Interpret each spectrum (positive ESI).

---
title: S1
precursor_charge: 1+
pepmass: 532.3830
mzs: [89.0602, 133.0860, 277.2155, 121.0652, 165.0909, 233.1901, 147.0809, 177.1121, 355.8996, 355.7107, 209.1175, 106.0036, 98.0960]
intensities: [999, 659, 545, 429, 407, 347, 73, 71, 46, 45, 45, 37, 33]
label: [null, null, null, "C8H9O+", "C10H13O2+", "C16H25O+ (piece *CCOc1ccc(C(C)(C)CC(C)(C)C)cc1)", "C10H11O+", null, null, null, "C12H17O3+", null, null]
Interpretation: Likely CC(C)(C)CC(C)(C)c1ccc(OCCOCCOCCOCCOCCOCCOCCO)cc1 (C28H50O8, [M+NH4]+). Likely class: Benzene and substituted derivatives. Estimated probability 0.77. tR 5.9 min.
Possible structures for C28H50O8 [M+NH4]+ (probability): CC(C)(C)CC(C)(C)c1ccc(OCCOCCOCCOCCOCCOCCOCCO)cc1, p=77%; other, p=23%

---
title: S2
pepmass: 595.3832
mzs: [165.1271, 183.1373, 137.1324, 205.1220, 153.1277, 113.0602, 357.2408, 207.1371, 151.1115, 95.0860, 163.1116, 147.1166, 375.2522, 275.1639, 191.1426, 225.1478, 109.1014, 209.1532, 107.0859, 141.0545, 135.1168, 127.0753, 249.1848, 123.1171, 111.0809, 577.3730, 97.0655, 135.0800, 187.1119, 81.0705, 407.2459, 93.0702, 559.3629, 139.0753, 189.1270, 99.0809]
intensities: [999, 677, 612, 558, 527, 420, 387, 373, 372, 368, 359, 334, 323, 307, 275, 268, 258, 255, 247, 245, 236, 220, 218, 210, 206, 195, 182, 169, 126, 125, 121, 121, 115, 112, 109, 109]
label: ["C11H17O+", null, "C10H17+", "C13H17O2+", "C10H17O+", "C6H9O2+", null, null, "C10H15O+", "C7H11+", "C11H15O+", "C11H15+", "C23H35O4+", "C17H23O3+", "C13H19O+", null, "C8H13+", "C13H21O2+", "C8H11+", "C7H9O3+", "C10H15+", "C7H11O2+", "C16H25O2+", "C9H15+", "C7H11O+", "C33H53O8+ (loss of H2O)", "C6H9O+", "C9H11O+", "C13H15O+", "C6H9+", null, "C7H9+", "C33H51O7+ (loss of 2 H2O)", "C8H11O2+", "C13H17O+", "C6H11O+"]
Interpretation: Tentative composition C33H55O9+. Estimated probability 0.79. tR 6.1 min.

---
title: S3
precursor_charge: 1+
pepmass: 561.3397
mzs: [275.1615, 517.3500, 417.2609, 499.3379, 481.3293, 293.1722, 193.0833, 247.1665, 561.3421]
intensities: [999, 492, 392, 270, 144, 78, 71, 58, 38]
label: ["C15H24NaO3+", "C29H50NaO6+ (loss of CO2)", "C23H38NaO5+ (loss of C7H12O3)", null, "C29H46NaO4+ (loss of CH4O4)", "C15H26NaO4+", "C9H14NaO3+", "C14H24NaO2+", "C30H50NaO8+ (precursor)"]
Interpretation: Likely formula C30H50O8 ([M+Na]+, ion C30H50NaO8+). Likely class: Prenol lipids. Estimated probability 0.72. tR 5.9 min.

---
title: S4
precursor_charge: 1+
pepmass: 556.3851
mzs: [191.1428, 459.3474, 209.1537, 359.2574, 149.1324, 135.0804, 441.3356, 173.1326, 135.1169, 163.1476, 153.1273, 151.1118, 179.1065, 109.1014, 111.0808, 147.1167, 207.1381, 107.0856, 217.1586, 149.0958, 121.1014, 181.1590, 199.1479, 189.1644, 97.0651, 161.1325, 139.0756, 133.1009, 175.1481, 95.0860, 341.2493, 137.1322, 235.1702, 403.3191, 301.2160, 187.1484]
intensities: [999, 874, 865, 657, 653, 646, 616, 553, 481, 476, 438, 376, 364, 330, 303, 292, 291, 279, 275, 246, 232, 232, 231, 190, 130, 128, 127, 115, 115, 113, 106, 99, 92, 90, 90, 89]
label: ["C13H19O+", "C29H47O4+ (loss of CH7NO4)", "C13H21O2+", null, "C11H17+", "C9H11O+", "C29H45O3+ (loss of CH9NO5)", "C13H17+", "C10H15+", "C12H19+", "C10H17O+", "C10H15O+", "C11H15O2+", "C8H13+", "C7H11O+", "C11H15+", "C13H19O2+", "C8H11+", "C15H21O+", "C10H13O+", "C9H13+", "C12H21O+", "C15H19+", "C14H21+", "C6H9O+", "C12H17+", "C8H11O2+", "C10H13+", "C13H19+", "C7H11+", null, "C10H17+", "C15H23O2+", null, "C20H29O2+", "C14H19+"]
Interpretation: Tentative composition C30H54NO8+. Another ion of the same compound would help confirm this. Estimated probability 0.70. tR 6.0 min.

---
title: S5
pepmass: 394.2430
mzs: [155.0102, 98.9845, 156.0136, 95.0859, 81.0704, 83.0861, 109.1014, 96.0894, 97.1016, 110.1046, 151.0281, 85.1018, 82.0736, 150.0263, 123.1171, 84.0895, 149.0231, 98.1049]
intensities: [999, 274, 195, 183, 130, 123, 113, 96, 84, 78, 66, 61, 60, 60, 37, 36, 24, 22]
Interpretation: Likely formula C19H37O6P ([M+H]+, ion C19H38O6P+). Likely class: Glycerophospholipids. What was isolated is the M+1 isotope of that ion. Estimated probability 0.77. tR 6.1 min.

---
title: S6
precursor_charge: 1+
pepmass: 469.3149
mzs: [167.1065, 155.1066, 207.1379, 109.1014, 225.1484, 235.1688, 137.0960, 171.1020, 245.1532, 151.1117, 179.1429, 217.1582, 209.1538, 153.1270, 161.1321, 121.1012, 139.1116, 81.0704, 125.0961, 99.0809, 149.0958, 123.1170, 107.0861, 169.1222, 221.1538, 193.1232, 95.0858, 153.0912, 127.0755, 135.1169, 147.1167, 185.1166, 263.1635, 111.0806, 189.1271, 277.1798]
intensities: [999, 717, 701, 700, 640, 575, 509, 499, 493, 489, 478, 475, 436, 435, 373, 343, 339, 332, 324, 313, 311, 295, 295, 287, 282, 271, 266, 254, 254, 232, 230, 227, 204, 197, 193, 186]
label: ["C10H15O2+", "C9H15O2+", "C13H19O2+", "C8H13+", "C13H21O3+", "C15H23O2+", "C9H13O+", "C9H15O3+", "C16H21O2+", "C10H15O+", "C12H19O+", "C15H21O+", "C13H21O2+", "C10H17O+", "C12H17+", "C9H13+", "C9H15O+", "C6H9+", "C8H13O+", "C6H11O+", "C10H13O+", "C9H15+", "C8H11+", "C10H17O2+", "C14H21O2+", "C12H17O2+", "C7H11+", "C9H13O2+", "C7H11O2+", "C10H15+", "C11H15+", null, null, "C7H11O+", "C13H17O+", "C17H25O3+ (loss of C9H20O4)"]
Interpretation: Tentative composition C26H45O7+. Another ion of the same compound would help confirm this. Estimated probability 0.86. tR 6.1 min.

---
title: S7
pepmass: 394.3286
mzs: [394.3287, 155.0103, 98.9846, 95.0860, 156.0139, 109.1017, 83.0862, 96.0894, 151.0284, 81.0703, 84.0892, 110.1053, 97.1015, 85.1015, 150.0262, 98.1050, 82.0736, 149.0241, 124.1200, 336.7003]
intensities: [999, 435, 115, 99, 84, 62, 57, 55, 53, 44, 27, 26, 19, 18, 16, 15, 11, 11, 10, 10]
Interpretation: Composition C22H45NNaO3+; not identified further. Another ion of the same compound would help confirm this. tR 6.1 min.

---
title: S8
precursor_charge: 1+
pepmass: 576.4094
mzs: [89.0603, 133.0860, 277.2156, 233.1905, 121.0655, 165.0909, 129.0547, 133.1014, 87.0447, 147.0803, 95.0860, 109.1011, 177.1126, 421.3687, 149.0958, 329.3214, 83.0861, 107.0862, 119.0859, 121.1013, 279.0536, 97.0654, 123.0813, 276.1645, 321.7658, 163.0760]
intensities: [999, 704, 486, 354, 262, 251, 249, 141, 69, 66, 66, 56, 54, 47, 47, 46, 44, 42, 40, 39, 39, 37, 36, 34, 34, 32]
label: ["C4H9O2+", "C6H13O3+", "C18H29O2+", "C16H25O+", "C8H9O+", "C10H13O2+", "C6H9O3+", "C10H13+", "C4H7O2+", "C10H11O+", "C7H11+", "C8H13+", "C8H17O4+", "C27H49O3+ (loss of C3H9NO6)", "C10H13O+", null, "C6H11+", "C8H11+", "C9H11+", null, null, null, null, null, null, null]
Interpretation: Tentatively CCCCCCCCc1ccc(OCCOCCOCCOCCOCCOCCOCCOCCO)cc1 or a related isomer (C30H54O9, [M+NH4]+). Likely class: Benzene and substituted derivatives. Estimated probability 0.51. tR 5.9 min.
Possible structures for C30H54O9 [M+NH4]+ (probability): Anapoe-X-114, CC(C)(C)CC(C)(C)c1ccc(OCCOCCOCCOCCOCCOCCOCCOCCO)cc1, p=30%; CCCCCCCCc1ccc(OCCOCCOCCOCCOCCOCCOCCOCCO)cc1, p=11%; other, p=59%

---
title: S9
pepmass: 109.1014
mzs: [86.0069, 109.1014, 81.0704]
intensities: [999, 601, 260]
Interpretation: Composition C8H13+; not identified further. Possibly formed in the source. tR 6.1 min.

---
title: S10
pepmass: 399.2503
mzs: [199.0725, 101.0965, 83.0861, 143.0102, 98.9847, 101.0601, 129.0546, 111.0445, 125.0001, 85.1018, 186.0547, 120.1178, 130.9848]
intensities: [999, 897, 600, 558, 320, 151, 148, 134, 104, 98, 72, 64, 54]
label: ["C6H16O5P+", "C6H13O+", "C6H11+", "C2H8O5P+", "H4O4P+", "C5H9O2+", "C6H9O3+", "C6H7O2+", "C2H6O4P+", "C6H13+", null, null, null]
Interpretation: Tentative composition C18H40O7P+. The call may need more than this one scan. Estimated probability 0.65. tR 6.0 min.
Possible structures for C18H39O7P [M+H]+ (probability): Tri(butoxyethyl)phosphate, CCCCOCCOP(=O)(OCCOCCCC)OCCOCCCC, p=43%; other, p=57%

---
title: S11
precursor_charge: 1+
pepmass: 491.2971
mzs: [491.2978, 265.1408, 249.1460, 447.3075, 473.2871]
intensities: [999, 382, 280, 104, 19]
label: ["C26H44NaO7+ (precursor)", "C13H22NaO4+", "C13H22NaO3+", "C25H44NaO5+ (loss of CO2)", "C26H42NaO6+ (loss of H2O)"]
Interpretation: Tentative composition C26H44NaO7+. Likely class: Macrolides and analogues. Estimated probability 0.88. tR 6.1 min.
Possible structures for C26H44O7 [M+Na]+ (probability): CCCC1OC(=O)C(C)C2CCC(O2)C(CO)C(CCC)OC(=O)C(C)C2CCC(O2)C1C (in silico), p=9%; CCCC1OC(=O)C(C)C2CCC(O2)C(C)C(CCCO)OC(=O)C(C)C2CCC(O2)C1C (in silico), p=3%; other, p=88%

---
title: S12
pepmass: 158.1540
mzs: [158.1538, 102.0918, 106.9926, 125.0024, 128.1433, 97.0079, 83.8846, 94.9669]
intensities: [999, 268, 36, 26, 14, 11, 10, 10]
label: ["C9H20NO+ (precursor)", "C5H12NO+ (loss of C4H8)", null, null, "C8H18N+ (loss of CH2O)", null, null, null]
Interpretation: Likely formula C9H19NO ([M+H]+, ion C9H20NO+). Estimated probability 0.85. tR 6.1 min.
Possible structures for C9H19NO [M+H]+ (probability): N,N-dibutylformamide, CCCCN(C=O)CCCC, p=23%; other, p=77%

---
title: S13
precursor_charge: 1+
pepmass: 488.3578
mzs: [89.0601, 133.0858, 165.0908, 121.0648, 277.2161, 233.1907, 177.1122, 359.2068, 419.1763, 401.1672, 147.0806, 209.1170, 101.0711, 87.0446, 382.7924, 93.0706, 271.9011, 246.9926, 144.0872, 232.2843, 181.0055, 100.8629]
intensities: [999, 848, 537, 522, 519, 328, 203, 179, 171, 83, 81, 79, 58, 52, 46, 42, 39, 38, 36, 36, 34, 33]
label: [null, null, "C10H13O2+", "C8H9O+", null, "C16H25O+ (piece *CCOc1ccc(C(C)(C)CC(C)(C)C)cc1)", null, "C18H31O7+ (piece *c1ccc(OCCOCCOCCOCCOCCOCCO)cc1)", null, null, "C10H11O+", "C12H17O3+", null, "C4H7O2+", null, "C7H9+", null, null, null, null, null, null]
Interpretation: Likely CC(C)(C)CC(C)(C)c1ccc(OCCOCCOCCOCCOCCOCCO)cc1 (C26H46O7, [M+NH4]+). Likely class: Benzene and substituted derivatives. Estimated probability 0.75. tR 5.9 min.
Possible structures for C26H46O7 [M+NH4]+ (probability): CC(C)(C)CC(C)(C)c1ccc(OCCOCCOCCOCCOCCOCCO)cc1, p=75%; other, p=25%

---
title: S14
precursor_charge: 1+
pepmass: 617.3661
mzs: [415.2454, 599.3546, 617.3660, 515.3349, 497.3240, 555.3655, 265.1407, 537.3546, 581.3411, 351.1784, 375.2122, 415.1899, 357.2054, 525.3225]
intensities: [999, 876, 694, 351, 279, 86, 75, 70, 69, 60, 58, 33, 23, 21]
label: ["C23H36NaO5+", "C33H52NaO8+ (loss of H2O)", "C33H54NaO9+ (precursor)", "C29H48NaO6+ (loss of C4H6O3)", "C29H46NaO5+ (loss of C4H8O4)", "C32H52NaO6+ (loss of CH2O3)", "C13H22NaO4+", "C32H50NaO5+ (loss of CH4O4)", null, "C17H28NaO6+", null, null, null, null]
Interpretation: Tentative composition C33H54NaO9+. Estimated probability 0.74. tR 6.1 min.

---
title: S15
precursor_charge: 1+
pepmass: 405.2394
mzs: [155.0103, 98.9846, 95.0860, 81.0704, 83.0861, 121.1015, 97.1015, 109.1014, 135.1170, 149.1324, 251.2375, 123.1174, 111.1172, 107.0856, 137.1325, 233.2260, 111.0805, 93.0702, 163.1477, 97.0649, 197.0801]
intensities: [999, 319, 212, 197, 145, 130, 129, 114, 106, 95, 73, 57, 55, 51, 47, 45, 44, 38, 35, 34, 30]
label: ["C3H8O5P+", "H4O4P+", "C7H11+", "C6H9+", "C6H11+", "C9H13+", "C7H13+", "C8H13+", "C10H15+", "C11H17+", "C17H31O+ (loss of C3H7O5P)", "C9H15+", "C8H15+", "C8H11+", "C10H17+", "C17H29+ (loss of C3H9O6P)", "C7H11O+", null, null, null, null]
Interpretation: Tentative composition C20H38O6P+. Estimated probability 0.59. tR 5.9 min.

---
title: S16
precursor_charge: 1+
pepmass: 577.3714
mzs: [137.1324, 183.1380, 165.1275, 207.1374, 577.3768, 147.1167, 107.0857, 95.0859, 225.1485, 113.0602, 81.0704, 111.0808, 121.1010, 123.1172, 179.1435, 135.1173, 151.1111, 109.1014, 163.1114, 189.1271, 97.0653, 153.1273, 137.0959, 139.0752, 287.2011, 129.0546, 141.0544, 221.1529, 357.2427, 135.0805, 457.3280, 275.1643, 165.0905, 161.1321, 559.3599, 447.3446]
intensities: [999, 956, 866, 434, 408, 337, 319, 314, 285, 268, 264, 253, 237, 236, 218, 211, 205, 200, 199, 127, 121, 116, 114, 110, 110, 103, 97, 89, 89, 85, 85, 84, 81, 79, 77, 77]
label: ["C10H17+", "C11H19O2+", "C11H17O+", "C13H19O2+", "C33H53O8+ (precursor)", "C11H15+", "C8H11+", "C7H11+", "C13H21O3+", "C6H9O2+", "C6H9+", "C7H11O+", "C9H13+", "C9H15+", "C12H19O+", "C10H15+", "C10H15O+", "C8H13+", "C11H15O+", "C13H17O+", "C6H9O+", "C10H17O+", "C9H13O+", "C8H11O2+", "C19H27O2+", "C6H9O3+", "C7H9O3+", null, "C23H33O3+", "C9H11O+", null, "C17H23O3+", "C10H13O2+", "C12H17+", null, null]
Interpretation: Tentative composition C33H53O8+. Another ion of the same compound would help confirm this. Estimated probability 0.56. tR 6.1 min.

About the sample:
Sample origin: Streptomyces albus
Mass spectrometer: Q Exactive
Preparation in this study: Grown on ISP2 agar for 6 days; extracted with butanol or methanol; analysed on a Q Exactive.
Strain: ATCC 21838
Time: 6 days
Medium: ISP2 agar
Study: Streptomyces albus ATCC 21838
